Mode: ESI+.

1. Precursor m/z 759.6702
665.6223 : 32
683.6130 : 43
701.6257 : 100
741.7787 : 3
Tentative formulas, best first: C49H91O3S+ (84% of fragment height). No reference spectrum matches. Observed at 1775 s.

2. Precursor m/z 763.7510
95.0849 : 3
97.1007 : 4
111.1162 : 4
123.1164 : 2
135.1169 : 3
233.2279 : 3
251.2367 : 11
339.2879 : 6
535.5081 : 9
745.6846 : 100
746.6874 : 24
Best ion formula, uncertain: C50H99O4+. A better scan would help confirm this. Observed at 1776 s.

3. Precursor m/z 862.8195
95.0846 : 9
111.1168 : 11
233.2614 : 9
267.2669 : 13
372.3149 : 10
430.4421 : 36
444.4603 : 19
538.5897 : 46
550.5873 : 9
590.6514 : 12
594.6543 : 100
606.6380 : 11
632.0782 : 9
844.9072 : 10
Best ion formula, uncertain: C55H108NO5+. A better scan would help confirm this. Observed at 1777 s.
Peak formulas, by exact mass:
  m/z 594.6543 C40H84NO+
  m/z 538.5897 C36H76NO+
  m/z 267.2669 C18H35O+
  m/z 111.1168 C8H15+
  m/z 95.0846 C7H11+

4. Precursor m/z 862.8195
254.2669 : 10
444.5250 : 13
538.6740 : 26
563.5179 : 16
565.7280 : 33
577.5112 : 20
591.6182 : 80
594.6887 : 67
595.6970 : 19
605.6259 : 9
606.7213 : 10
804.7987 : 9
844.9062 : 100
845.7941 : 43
Best ion formula, uncertain: C55H108NO5+. Observed at 1777 s.

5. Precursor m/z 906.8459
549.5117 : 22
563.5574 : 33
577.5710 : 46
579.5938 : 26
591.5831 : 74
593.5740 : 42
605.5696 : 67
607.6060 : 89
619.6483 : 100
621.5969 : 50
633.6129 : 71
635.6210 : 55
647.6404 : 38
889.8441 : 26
Best ion formula, uncertain: C57H112NO6+. Observed at 1777 s.

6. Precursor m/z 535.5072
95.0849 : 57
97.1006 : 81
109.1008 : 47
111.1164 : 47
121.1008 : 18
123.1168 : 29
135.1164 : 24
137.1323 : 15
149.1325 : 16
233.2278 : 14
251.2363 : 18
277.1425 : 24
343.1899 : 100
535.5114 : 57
Low-mass fragments fit 149.1325 C11H17+, 137.1323 C10H17+, 135.1164 C10H15+, 123.1168 C9H15+, 121.1008 C9H13+, 111.1164 C8H15+, 109.1008 C8H13+, 97.1006 C7H13+, 95.0849 C7H11+. No formula scored well. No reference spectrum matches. Observed at 1777 s.

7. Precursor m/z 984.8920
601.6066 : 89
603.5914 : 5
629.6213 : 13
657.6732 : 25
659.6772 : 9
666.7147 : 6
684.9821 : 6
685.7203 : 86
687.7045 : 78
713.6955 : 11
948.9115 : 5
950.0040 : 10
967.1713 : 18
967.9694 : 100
Best ion formula, uncertain: C63H118NO6+. A better scan would help confirm this. Much of the strong signal is not assigned to this ion. Observed at 1779 s.

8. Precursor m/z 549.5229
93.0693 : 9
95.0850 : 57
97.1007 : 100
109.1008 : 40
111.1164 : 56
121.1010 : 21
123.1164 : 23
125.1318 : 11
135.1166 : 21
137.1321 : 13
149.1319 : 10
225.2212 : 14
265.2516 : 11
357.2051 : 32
Best ion formula, uncertain: C36H69O3+. Observed at 1779 s.
Peak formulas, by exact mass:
  m/z 265.2516 C18H33O+
  m/z 225.2212 C15H29O+
  m/z 149.1319 C11H17+
  m/z 137.1321 C10H17+
  m/z 135.1166 C10H15+
  m/z 125.1318 C9H17+
  m/z 123.1164 C9H15+
  m/z 121.1010 C9H13+
  m/z 111.1164 C8H15+
  m/z 109.1008 C8H13+
  m/z 97.1007 C7H13+
  m/z 95.0850 C7H11+
  m/z 93.0693 C7H9+

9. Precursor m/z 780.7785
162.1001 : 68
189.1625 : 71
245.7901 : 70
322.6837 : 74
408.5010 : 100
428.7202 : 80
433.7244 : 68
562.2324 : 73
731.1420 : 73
Best ion formula, uncertain: C50H102NO4+. A better scan would help confirm this. Observed at 1781 s.

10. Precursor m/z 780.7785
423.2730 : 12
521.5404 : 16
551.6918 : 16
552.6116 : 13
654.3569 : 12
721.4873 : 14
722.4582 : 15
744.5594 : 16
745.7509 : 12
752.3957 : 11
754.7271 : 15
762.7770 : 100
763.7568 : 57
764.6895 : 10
Best ion formula, uncertain: C50H102NO4+. Observed at 1781 s.

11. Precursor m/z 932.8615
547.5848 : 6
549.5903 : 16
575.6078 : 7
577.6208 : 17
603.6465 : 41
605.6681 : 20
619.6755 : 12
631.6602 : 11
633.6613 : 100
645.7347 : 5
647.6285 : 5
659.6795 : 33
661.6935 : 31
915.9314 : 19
Best ion formula, uncertain: C59H114NO6+. Observed at 1783 s.

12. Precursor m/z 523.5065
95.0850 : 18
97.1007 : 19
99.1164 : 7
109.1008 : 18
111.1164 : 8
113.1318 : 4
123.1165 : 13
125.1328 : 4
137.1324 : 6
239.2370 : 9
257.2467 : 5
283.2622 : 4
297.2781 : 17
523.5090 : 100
Best ion formula, uncertain: C34H67O3+. A better scan would help confirm this. Observed at 1783 s.
Peak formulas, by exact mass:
  m/z 523.5090 C34H67O3+ precursor
  m/z 297.2781 C19H37O2+
  m/z 283.2622 C18H35O2+
  m/z 257.2467 C16H33O2+
  m/z 239.2370 C16H31O+
  m/z 137.1324 C10H17+
  m/z 125.1328 C9H17+
  m/z 123.1165 C9H15+
  m/z 113.1318 C8H17+
  m/z 111.1164 C8H15+
  m/z 109.1008 C8H13+
  m/z 99.1164 C7H15+
  m/z 97.1007 C7H13+
  m/z 95.0850 C7H11+

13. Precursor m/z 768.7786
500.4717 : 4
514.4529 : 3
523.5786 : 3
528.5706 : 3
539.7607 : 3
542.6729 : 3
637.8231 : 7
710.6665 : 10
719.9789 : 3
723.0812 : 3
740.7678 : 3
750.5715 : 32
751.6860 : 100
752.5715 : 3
Best ion formula, uncertain: C49H102NO4+. This ion alone may not settle the call. Observed at 1783 s.

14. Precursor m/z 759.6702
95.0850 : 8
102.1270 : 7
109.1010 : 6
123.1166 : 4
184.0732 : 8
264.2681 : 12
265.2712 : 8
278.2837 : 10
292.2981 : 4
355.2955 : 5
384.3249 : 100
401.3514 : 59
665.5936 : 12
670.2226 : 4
Low-mass fragments fit 109.1010 C8H13+, 102.1270 C6H16N+, 95.0850 C7H11+. Tentative formulas, best first: C44H92N2O5P+ (79% of fragment height). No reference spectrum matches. Observed at 1785 s.

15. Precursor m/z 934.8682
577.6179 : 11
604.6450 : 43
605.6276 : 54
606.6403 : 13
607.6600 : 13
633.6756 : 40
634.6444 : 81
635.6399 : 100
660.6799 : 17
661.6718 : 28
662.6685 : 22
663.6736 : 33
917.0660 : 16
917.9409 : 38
Best ion formula, uncertain: C59H114NO6+. What was isolated is the M+2 isotope of that ion. Observed at 1786 s.

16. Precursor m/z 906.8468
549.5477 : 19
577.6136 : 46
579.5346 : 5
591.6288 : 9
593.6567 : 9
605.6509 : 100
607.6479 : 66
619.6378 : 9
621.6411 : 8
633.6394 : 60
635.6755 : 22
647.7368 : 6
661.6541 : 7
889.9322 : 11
Best ion formula, uncertain: C57H112NO6+. Observed at 1787 s.

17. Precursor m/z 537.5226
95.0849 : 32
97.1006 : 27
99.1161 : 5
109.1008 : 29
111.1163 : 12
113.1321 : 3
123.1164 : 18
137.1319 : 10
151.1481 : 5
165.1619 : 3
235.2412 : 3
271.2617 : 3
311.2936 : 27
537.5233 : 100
Tentative formulas, best first: C35H69O3+ (88% of fragment height). The first would be C35H68O3 as [M+H]+. Under C35H69O3+: assigned ions: 311.2936 C20H39O2+, 271.2617 C17H35O2+, 235.2412 C17H31+, 151.1481 C11H19+, 137.1319 C10H17+, 123.1164 C9H15+, 113.1321 C8H17+, 111.1163 C8H15+, 109.1008 C8H13+, 99.1161 C7H15+, 97.1006 C7H13+, 95.0849 C7H11+. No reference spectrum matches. Observed at 1787 s.

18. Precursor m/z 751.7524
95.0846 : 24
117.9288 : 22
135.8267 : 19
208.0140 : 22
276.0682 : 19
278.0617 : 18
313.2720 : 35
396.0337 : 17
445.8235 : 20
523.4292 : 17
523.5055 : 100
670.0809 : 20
Best ion formula, uncertain: C49H99O4+. A better scan would help confirm this. Observed at 1789 s.

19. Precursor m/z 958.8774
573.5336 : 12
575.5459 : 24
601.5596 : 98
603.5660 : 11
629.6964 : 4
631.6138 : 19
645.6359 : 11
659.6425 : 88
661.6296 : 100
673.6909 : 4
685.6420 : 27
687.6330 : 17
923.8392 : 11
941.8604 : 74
Best ion formula, uncertain: C61H116NO6+. A better scan would help confirm this. Observed at 1789 s.

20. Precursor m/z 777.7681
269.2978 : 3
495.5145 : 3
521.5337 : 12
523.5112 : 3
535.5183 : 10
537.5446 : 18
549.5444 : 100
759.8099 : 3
Best ion formula, uncertain: C51H101O4+. A better scan would help confirm this. Much of the strong signal is not assigned to this ion. Observed at 1790 s.

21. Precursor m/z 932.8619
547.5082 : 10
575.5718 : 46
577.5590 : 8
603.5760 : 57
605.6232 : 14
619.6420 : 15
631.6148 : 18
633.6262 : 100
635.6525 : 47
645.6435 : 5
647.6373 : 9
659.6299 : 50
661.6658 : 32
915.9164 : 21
Best ion formula, uncertain: C59H114NO6+. Observed at 1791 s.

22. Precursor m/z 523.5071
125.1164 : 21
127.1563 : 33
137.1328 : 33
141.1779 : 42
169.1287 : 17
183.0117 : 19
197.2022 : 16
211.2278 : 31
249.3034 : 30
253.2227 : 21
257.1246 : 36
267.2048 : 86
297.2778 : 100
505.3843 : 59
Best ion formula, uncertain: C34H67O3+. Observed at 1791 s.

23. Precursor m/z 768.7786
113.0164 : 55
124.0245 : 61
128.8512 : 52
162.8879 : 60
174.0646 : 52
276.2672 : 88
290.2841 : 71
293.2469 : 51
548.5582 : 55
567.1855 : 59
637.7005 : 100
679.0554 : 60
Best ion formula, uncertain: C49H102NO4+. This ion alone may not settle the call. Observed at 1791 s.

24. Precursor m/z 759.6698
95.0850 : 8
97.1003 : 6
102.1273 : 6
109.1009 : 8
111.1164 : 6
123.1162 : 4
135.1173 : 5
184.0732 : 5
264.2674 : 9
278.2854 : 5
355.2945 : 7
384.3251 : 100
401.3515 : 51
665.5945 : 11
Low-mass fragments fit 111.1164 C8H15+, 109.1009 C8H13+, 102.1273 C6H16N+, 97.1003 C7H13+, 95.0850 C7H11+. No formula scored well. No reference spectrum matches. Observed at 1793 s.

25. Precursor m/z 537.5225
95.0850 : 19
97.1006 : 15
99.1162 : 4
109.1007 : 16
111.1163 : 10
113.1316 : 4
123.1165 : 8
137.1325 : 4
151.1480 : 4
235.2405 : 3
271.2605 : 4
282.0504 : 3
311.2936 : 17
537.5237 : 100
Tentative formulas, best first: C35H69O3+ (77% of fragment height). The first would be C35H68O3 as [M+H]+. Under C35H69O3+: main product ions: 311.2936 C20H39O2+, 235.2405 C17H31+, 151.1480 C11H19+, 137.1325 C10H17+, 123.1165 C9H15+, 113.1316 C8H17+, 111.1163 C8H15+, 109.1007 C8H13+, 99.1162 C7H15+, 97.1006 C7H13+, 95.0850 C7H11+. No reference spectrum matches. Observed at 1795 s.

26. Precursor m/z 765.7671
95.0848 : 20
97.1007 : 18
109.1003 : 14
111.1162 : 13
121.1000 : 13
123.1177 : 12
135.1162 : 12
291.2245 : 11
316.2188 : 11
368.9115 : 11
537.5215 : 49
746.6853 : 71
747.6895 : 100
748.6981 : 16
Best ion formula, uncertain: C50H101O4+. A better scan would help confirm this. Observed at 1796 s.

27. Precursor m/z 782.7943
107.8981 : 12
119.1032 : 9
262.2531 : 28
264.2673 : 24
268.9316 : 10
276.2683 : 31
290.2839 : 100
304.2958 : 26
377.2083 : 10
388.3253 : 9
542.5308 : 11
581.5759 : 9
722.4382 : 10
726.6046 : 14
Best ion formula, uncertain: C50H104NO4+. This ion alone may not settle the call. Observed at 1797 s.
Peak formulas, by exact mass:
  m/z 290.2839 C20H36N+
  m/z 276.2683 C19H34N+
  m/z 264.2673 C18H34N+
  m/z 262.2531 C18H32N+

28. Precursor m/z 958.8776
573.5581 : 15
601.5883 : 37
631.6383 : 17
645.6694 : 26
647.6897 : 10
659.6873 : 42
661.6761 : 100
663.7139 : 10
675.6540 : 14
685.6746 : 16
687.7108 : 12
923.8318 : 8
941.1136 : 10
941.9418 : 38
Best ion formula, uncertain: C61H116NO6+. Observed at 1800 s.

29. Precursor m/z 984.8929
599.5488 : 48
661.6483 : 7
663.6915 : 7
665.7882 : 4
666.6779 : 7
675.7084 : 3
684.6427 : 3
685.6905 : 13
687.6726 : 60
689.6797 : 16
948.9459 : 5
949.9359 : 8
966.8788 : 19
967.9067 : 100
Composition C63H118NO6+; not identified further. Observed at 1802 s.

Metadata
Source given for the study: soil microbial community
MS platform: LTQ Orbitrap Velos Pro
Treatment: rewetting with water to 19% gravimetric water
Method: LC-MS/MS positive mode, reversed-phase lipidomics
Material: arid grassland soil
Time: 90 min after wet-up
Title: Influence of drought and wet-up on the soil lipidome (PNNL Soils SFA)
